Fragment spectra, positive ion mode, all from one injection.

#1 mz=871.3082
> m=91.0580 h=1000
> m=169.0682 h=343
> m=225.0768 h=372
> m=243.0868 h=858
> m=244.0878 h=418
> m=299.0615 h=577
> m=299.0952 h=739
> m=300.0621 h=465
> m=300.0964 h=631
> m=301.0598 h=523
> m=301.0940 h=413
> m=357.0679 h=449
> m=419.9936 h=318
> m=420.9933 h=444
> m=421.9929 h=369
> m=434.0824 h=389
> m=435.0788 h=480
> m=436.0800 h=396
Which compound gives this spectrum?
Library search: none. No confident formula. Retention time: 12.2 min.

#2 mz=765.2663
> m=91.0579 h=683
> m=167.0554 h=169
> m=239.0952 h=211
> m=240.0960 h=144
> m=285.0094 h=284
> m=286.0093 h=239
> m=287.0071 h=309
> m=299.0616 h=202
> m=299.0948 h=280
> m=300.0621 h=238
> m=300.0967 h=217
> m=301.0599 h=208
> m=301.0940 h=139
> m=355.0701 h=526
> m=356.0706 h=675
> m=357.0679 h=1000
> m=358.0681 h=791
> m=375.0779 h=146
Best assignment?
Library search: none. No confident formula. Retention time: 12.8 min.

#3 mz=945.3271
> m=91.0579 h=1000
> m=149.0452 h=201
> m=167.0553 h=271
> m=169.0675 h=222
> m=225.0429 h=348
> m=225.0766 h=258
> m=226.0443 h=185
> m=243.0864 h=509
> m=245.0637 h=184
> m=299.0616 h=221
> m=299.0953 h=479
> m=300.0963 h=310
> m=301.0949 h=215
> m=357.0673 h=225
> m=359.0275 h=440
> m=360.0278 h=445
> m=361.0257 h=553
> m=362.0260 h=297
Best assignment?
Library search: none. No confident formula. Small ions: 149.0452 C5H9O5+. Retention time: 13.0 min.

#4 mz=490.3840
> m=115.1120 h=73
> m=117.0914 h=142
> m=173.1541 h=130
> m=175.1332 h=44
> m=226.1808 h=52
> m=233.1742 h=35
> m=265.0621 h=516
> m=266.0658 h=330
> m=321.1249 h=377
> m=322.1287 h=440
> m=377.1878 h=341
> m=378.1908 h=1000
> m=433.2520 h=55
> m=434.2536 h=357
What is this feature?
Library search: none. No confident formula. Small ions: 173.1541 C10H21O2+, 117.0914 C6H13O2+, 115.1120 C7H15O+. Retention time: 11.8 min.

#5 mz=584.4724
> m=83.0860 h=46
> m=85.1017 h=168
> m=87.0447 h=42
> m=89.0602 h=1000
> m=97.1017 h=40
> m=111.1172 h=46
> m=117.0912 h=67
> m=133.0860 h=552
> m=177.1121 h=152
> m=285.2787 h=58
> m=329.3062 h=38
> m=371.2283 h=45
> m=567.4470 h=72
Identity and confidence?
Tentatively CCCCCCCCCCCCCCOCCOCCOCCOCCOCCOCCOCCOCCO or a related isomer (C30H62O9, [M+NH4]+). Class: Organooxygen compounds. Retention time: 11.3 min.
Chance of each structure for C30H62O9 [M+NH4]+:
  CCCCCCCCCCCCCCOCCOCCOCCOCCOCCOCCOCCOCCO (65%)
  something else (35%)
Assigned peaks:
  83.0860 C6H11+
  85.1017 C6H13+
  87.0447 C4H7O2+
  89.0602 C4H9O2+
  97.1017 C7H13+
  111.1172 C8H15+
  117.0912 C6H13O2+
  133.0860 C6H13O3+
  177.1121 C8H17O4+
  285.2787 C18H37O2+
  371.2283 C16H35O9+
  567.4470 C30H63O9+ (NH3 lost)

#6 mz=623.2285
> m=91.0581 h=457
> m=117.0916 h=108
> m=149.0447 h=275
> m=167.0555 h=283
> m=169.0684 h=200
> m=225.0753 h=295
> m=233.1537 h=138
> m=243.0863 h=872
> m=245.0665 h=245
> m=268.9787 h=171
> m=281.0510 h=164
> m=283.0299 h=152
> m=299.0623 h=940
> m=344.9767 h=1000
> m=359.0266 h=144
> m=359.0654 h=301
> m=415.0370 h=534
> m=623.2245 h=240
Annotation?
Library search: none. No confident formula. Small ions: 149.0447 C5H9O5+, 117.0916 C6H13O2+. Retention time: 11.0 min.

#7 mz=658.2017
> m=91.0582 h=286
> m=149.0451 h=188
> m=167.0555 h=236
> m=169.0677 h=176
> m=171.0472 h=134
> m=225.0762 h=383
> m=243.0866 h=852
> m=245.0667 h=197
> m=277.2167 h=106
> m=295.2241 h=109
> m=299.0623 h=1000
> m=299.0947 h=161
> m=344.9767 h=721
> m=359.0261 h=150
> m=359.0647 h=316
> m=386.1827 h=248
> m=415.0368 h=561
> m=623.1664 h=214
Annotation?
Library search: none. No confident formula. Precursor loses H2O + NH3 to 623.1664. Small ions: 149.0451 C5H9O5+. Retention time: 12.2 min.

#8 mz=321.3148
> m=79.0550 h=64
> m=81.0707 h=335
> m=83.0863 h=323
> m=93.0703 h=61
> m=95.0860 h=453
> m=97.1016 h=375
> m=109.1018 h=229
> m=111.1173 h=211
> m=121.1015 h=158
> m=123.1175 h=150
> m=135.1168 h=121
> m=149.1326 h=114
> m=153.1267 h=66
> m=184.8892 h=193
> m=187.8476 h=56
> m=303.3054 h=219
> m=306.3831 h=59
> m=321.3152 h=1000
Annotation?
Likely formula C22H42O2 ([M+H-H2O]+, ion C22H41O+). Retention time: 12.5 min.
Assigned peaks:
  79.0550 C6H7+
  81.0707 C6H9+
  83.0863 C6H11+
  93.0703 C7H9+
  95.0860 C7H11+
  97.1016 C7H13+
  109.1018 C8H13+
  111.1173 C8H15+
  121.1015 C9H13+
  123.1175 C9H15+ (C13H26O lost)
  135.1168 C10H15+ (C12H26O lost)
  149.1326 C11H17+ (C11H24O lost)
  153.1267 C10H17O+ (C12H24 lost)
  303.3054 C22H39+ (H2O lost)
  321.3152 precursor

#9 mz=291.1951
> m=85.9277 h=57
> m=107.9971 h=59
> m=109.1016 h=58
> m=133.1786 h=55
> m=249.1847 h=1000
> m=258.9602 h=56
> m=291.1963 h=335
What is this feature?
Tentative composition C18H27O3+. Retention time: 11.6 min.
Chance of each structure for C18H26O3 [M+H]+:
  COc1cc(C)c(OC(C)=O)c2c1C(C)CCC2C(C)C (14%)
  1-[2,3-dimethyl-4-[6-(oxiran-2-yl)hexoxy]phenyl]ethanone, CC(=O)c1ccc(OCCCCCCC2CO2)c(C)c1C (4%)
  something else (82%)
Assigned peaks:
  109.1016 C8H13+ (C10H14O3 lost)
  249.1847 C16H25O2+ (C2H2O lost)
  291.1963 precursor

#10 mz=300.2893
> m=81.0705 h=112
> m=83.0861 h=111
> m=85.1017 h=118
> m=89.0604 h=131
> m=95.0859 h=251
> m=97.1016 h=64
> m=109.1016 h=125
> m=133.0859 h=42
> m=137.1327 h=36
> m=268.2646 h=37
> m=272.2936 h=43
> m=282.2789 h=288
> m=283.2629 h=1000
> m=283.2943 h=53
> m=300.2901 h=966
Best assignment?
Likely Palmitoylethanolamide, CCCCCCCCCCCCCCCC(=O)NCCO or a close isomer (C18H37NO2, [M+H]+). Retention time: 11.0 min.
Chance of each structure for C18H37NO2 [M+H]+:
  Palmitoylethanolamide, CCCCCCCCCCCCCCCC(=O)NCCO (75%)
  2-aminoethyl hexadecanoate, CCCCCCCCCCCCCCCC(=O)OCCN (4%)
  something else (21%)
Assigned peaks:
  81.0705 C6H9+
  83.0861 C6H11+
  85.1017 C6H13+
  95.0859 C7H11+
  97.1016 C7H13+
  109.1016 C8H13+ (C10H25NO2 lost)
  282.2789 C18H36NO+ (H2O lost)
  283.2629 C18H35O2+ (NH3 lost)
  300.2901 precursor

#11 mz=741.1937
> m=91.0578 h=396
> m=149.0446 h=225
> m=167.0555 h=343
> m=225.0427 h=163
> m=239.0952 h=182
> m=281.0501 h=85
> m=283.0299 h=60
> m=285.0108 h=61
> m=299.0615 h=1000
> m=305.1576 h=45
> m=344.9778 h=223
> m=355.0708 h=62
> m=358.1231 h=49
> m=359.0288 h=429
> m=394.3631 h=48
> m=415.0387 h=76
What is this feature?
Likely siloxane background ion. Retention time: 12.5 min.

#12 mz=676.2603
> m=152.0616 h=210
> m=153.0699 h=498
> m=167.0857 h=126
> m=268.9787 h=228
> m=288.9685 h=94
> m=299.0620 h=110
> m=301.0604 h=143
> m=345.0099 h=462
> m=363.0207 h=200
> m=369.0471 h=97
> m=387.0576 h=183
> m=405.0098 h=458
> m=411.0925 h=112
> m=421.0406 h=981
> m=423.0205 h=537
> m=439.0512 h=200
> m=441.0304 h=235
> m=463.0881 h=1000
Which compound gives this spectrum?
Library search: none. Formula candidates: C33H42NO14+, score 0.50. Under C33H42NO14+: peaks explained: 463.0881 C21H19O12+, 441.0304 C17H13O14+, 439.0512 C18H15O13+, 423.0205 C17H11O13+, 421.0406 C18H13O12+, 411.0925 C18H19O11+, 405.0098 C17H9O12+, 387.0576 C15H15O12+, 369.0471 C15H13O11+, 363.0207 C12H11O13+, 345.0099 C12H9O12+, 299.0620 C9H15O11+, 288.9685 C5H5O14+, 268.9787 C6H5O12+, 167.0857 C13H11+, 153.0699 C12H9+. Retention time: 11.6 min.

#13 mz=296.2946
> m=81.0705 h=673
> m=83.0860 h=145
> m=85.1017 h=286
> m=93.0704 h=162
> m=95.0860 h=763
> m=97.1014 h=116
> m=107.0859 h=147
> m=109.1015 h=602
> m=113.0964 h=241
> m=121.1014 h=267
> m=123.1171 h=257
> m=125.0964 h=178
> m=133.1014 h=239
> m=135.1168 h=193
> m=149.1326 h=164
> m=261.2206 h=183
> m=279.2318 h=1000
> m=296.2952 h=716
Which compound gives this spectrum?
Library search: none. No confident formula. Small ions: 125.0964 C8H13O+, 123.1171 C9H15+, 113.0964 C7H13O+, 109.1015 C8H13+, 97.1014 C7H13+, 95.0860 C7H11+, 93.0704 C7H9+, 85.1017 C6H13+, 83.0860 C6H11+, 81.0705 C6H9+. Retention time: 10.2 min.

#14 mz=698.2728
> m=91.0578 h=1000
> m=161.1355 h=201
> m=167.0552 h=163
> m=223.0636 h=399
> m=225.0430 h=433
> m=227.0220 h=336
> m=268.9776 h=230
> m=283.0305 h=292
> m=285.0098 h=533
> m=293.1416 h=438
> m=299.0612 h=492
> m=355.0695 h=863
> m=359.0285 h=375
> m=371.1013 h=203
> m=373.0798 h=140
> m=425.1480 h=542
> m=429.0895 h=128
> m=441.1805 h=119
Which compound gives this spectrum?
Likely siloxane background ion. Retention time: 12.6 min.

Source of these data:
MS platform: Q Exactive
Study design: Dissolved organic matter was collected from seawater at reef and nearshore sites around Aruba to profile its chemistry by untargeted mass spectrometry. Reef and nearshore site types are compared, with extraction and analysis blanks included.
Method: C18 reverse phase, Q Exactive
Run type: blank
Title: DOM samples from Aruba 2019
Tags: dissolved organic matter
